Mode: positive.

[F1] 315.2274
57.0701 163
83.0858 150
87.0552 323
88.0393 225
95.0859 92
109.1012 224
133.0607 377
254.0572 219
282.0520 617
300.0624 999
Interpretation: The ion is C16H31N2O4+. Eluted at 6.1 min.

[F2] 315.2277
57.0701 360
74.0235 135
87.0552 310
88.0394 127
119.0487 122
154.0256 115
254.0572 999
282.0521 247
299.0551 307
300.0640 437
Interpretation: The ion is C16H31N2O4+. Much of the strong signal is not assigned to this ion. Eluted at 6.1 min.

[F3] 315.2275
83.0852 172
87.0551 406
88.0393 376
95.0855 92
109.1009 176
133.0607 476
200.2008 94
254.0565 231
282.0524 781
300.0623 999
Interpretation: The ion is C16H31N2O4+. Eluted at 6.1 min.

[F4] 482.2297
69.0699 89 C5H9+
97.0648 278 C6H9O+
97.1012 106 C7H13+
111.1167 120 C8H15+
121.1010 87 C9H13+
139.1116 442 C9H15O+ (*C1(C)C(C)CCC(=O)C1C)
199.0155 999 C9H8ClO3+ (*Cc1c(O)c(Cl)c(C)c(C=O)c1O)
213.0312 52 C10H10ClO3+
265.0625 97 C14H14ClO3+
267.0770 53
Interpretation: Likely CC(=O)OC(CC1(C)C(C)CCC(=O)C1C)C(C)=CCc1c(O)c(Cl)c(C)c(C=O)c1O (C25H33ClO6, [M+NH4]+). Likely class: Organooxygen compounds. Eluted at 6.1 min.
Ranked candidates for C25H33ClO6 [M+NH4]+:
  CC(=O)OC(CC1(C)C(C)CCC(=O)C1C)C(C)=CCc1c(O)c(Cl)c(C)c(C=O)c1O (75%)
  something else (25%)

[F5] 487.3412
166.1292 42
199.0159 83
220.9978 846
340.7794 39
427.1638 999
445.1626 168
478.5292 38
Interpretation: The ion is C30H47O5+. A better scan would help confirm this. Much of the strong signal is not assigned to this ion. Eluted at 6.1 min.

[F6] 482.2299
55.0544 176 C4H7+
69.0699 410 C5H9+
79.0543 135 C6H7+
93.0696 127 C7H9+
95.0856 62 C7H11+
97.0648 502 C6H9O+
97.1009 135 C7H13+
139.1116 134 C9H15O+ (*C1(C)C(C)CCC(=O)C1C)
197.0003 377 C9H6ClO3+
199.0158 999 C9H8ClO3+ (*Cc1c(O)c(Cl)c(C)c(C=O)c1O)
Interpretation: Likely CC(=O)OC(CC1(C)C(C)CCC(=O)C1C)C(C)=CCc1c(O)c(Cl)c(C)c(C=O)c1O (C25H33ClO6, [M+NH4]+). Likely class: Organooxygen compounds. Eluted at 6.1 min.
Ranked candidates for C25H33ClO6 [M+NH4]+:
  CC(=O)OC(CC1(C)C(C)CCC(=O)C1C)C(C)=CCc1c(O)c(Cl)c(C)c(C=O)c1O (72%)
  something else (28%)

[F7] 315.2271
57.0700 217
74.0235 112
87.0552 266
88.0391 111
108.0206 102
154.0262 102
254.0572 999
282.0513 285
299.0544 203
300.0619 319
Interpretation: The ion is C16H31N2O4+. Much of the strong signal is not assigned to this ion. Eluted at 6.1 min.

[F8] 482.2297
69.0700 66 C5H9+
97.0649 240 C6H9O+
97.1012 90 C7H13+
111.1167 123 C8H15+
121.1019 103 C9H13+
139.1117 394 C9H15O+ (*C1(C)C(C)CCC(=O)C1C)
199.0156 999 C9H8ClO3+ (*Cc1c(O)c(Cl)c(C)c(C=O)c1O)
216.7517 64
265.0633 84 C14H14ClO3+
267.0784 63 C14H16ClO3+
Interpretation: Likely CC(=O)OC(CC1(C)C(C)CCC(=O)C1C)C(C)=CCc1c(O)c(Cl)c(C)c(C=O)c1O (C25H33ClO6, [M+NH4]+). Likely class: Organooxygen compounds. Eluted at 6.1 min.
Ranked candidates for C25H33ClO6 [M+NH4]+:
  CC(=O)OC(CC1(C)C(C)CCC(=O)C1C)C(C)=CCc1c(O)c(Cl)c(C)c(C=O)c1O (76%)
  something else (24%)

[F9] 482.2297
69.0699 171 C5H9+
97.0648 431 C6H9O+
97.1009 69 C7H13+
111.1169 65 C8H15+
121.1010 80 C9H13+
139.1115 323 C9H15O+ (*C1(C)C(C)CCC(=O)C1C)
199.0154 999 C9H8ClO3+ (*Cc1c(O)c(Cl)c(C)c(C=O)c1O)
216.9717 146
319.0254 42
319.7321 41
Interpretation: Likely CC(=O)OC(CC1(C)C(C)CCC(=O)C1C)C(C)=CCc1c(O)c(Cl)c(C)c(C=O)c1O (C25H33ClO6, [M+NH4]+). Likely class: Organooxygen compounds. Eluted at 6.1 min.
Ranked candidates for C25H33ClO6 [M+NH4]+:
  CC(=O)OC(CC1(C)C(C)CCC(=O)C1C)C(C)=CCc1c(O)c(Cl)c(C)c(C=O)c1O (75%)
  something else (25%)

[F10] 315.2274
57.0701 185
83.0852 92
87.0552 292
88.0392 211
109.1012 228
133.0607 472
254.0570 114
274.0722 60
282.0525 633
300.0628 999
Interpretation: The ion is C16H31N2O4+. Eluted at 6.1 min.

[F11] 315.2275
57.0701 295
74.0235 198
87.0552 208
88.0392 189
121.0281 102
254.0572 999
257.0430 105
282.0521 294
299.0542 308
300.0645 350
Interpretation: The ion is C16H31N2O4+. Much of the strong signal is not assigned to this ion. Eluted at 6.1 min.

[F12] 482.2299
89.0597 999
97.0648 164 C6H9O+
97.1011 49 C7H13+
133.0853 198
139.1116 55 C9H15O+ (*C1(C)C(C)CCC(=O)C1C)
199.0155 435 C9H8ClO3+ (*Cc1c(O)c(Cl)c(C)c(C=O)c1O)
216.9687 81
216.9914 91
265.0613 55
304.2611 57
Interpretation: Likely CC(=O)OC(CC1(C)C(C)CCC(=O)C1C)C(C)=CCc1c(O)c(Cl)c(C)c(C=O)c1O (C25H33ClO6, [M+NH4]+). Likely class: Organooxygen compounds. A better scan would help confirm this. Eluted at 6.2 min.
Ranked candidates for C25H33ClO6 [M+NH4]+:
  CC(=O)OC(CC1(C)C(C)CCC(=O)C1C)C(C)=CCc1c(O)c(Cl)c(C)c(C=O)c1O (70%)
  something else (30%)

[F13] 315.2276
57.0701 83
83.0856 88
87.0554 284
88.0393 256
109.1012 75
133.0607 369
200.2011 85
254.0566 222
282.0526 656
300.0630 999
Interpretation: The ion is C16H31N2O4+. Much of the strong signal is not assigned to this ion. Eluted at 6.2 min.

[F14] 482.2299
57.0700 35
89.0596 999
97.0647 39
133.0859 447
139.1121 66 C9H15O+
177.1120 46
199.0155 244 C9H8ClO3+
216.7672 109
304.2614 37
415.2749 28
Interpretation: Tentatively CC(=O)OC(CC1(C)C(C)CCC(=O)C1C)C(C)=CCc1c(O)c(Cl)c(C)c(C=O)c1O (C25H33ClO6, [M+NH4]+). Likely class: Organooxygen compounds. A better scan would help confirm this. Eluted at 6.2 min.
Ranked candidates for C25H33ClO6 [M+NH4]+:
  CC(=O)OC(CC1(C)C(C)CCC(=O)C1C)C(C)=CCc1c(O)c(Cl)c(C)c(C=O)c1O (69%)
  something else (31%)

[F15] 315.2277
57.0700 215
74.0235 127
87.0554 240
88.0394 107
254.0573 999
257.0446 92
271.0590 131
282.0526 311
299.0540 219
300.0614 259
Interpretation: The ion is C16H31N2O4+. Much of the strong signal is not assigned to this ion. Eluted at 6.2 min.

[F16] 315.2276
83.0856 140 C6H11+
87.0552 599 C3H7N2O+
88.0392 552 C3H6NO2+
95.0853 182 C7H11+
109.1010 357 C8H13+
133.0609 938 C4H9N2O3+
200.1988 108
282.0510 112
298.1999 132
300.0638 999
Interpretation: The ion is C16H31N2O4+. Likely class: Carboxylic acids and derivatives. Eluted at 6.2 min.

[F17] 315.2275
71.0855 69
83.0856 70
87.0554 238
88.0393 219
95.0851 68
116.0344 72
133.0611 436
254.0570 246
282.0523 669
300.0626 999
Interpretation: The ion is C16H31N2O4+. Much of the strong signal is not assigned to this ion. Eluted at 6.2 min.

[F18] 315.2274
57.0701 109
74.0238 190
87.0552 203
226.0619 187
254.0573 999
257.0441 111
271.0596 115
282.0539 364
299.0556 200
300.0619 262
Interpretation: The ion is C16H31N2O4+. Much of the strong signal is not assigned to this ion. Eluted at 6.2 min.

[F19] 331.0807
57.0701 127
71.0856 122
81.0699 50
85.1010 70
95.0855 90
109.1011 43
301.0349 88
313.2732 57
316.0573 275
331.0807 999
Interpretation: The ion is C17H15O7+. Eluted at 6.3 min.

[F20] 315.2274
83.0852 152 C6H11+
87.0550 311 C3H7N2O+
88.0394 571 C3H6NO2+
95.0853 155 C7H11+
109.1011 346 C8H13+
133.0608 927 C4H9N2O3+
216.9381 142
216.9605 193
282.0517 400
300.0630 999
Interpretation: The ion is C16H31N2O4+. Likely class: Carboxylic acids and derivatives. Eluted at 6.3 min.

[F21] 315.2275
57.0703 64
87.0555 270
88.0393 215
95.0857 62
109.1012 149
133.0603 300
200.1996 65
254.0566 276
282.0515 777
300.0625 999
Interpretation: The ion is C16H31N2O4+. Much of the strong signal is not assigned to this ion. Eluted at 6.3 min.

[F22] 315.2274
83.0853 172 C6H11+
87.0550 404 C3H7N2O+
88.0391 515 C3H6NO2+
109.1009 434 C8H13+
133.0609 976 C4H9N2O3+
189.0680 94
216.9558 379
282.0527 410
298.2005 142 C16H28NO4+
300.0623 999
Interpretation: The ion is C16H31N2O4+. Likely class: Carboxylic acids and derivatives. Eluted at 6.3 min.

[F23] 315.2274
83.0856 118 C6H11+
87.0553 476 C3H7N2O+
88.0391 531 C3H6NO2+
95.0858 106 C7H11+
109.1016 289 C8H13+
133.0605 999 C4H9N2O3+
216.9404 180
216.9624 105
282.0517 331
300.0624 876
Interpretation: Likely Asn-C12:0, CCCCCCCCCCCC(=O)NC(CC(N)=O)C(=O)O or a close isomer (C16H30N2O4, [M+H]+). Likely class: Carboxylic acids and derivatives. Eluted at 6.3 min.

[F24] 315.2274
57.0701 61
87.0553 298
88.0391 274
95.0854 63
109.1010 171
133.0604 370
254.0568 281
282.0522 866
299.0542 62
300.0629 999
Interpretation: The ion is C16H31N2O4+. Eluted at 6.4 min.

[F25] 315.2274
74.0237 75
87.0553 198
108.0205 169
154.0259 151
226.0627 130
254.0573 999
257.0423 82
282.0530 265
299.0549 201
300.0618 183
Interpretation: The ion is C16H31N2O4+. Much of the strong signal is not assigned to this ion. Eluted at 6.4 min.

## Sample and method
Preparation in this study: LC-accurate mass MS/MS in positive ESI mode with a PFP column; mixtures of compound standards.
Material: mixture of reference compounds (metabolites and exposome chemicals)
Run type: standard
Method: positive ESI, PFP column
Data set: 2022 CASMI Contest - Raw Data
MassIVE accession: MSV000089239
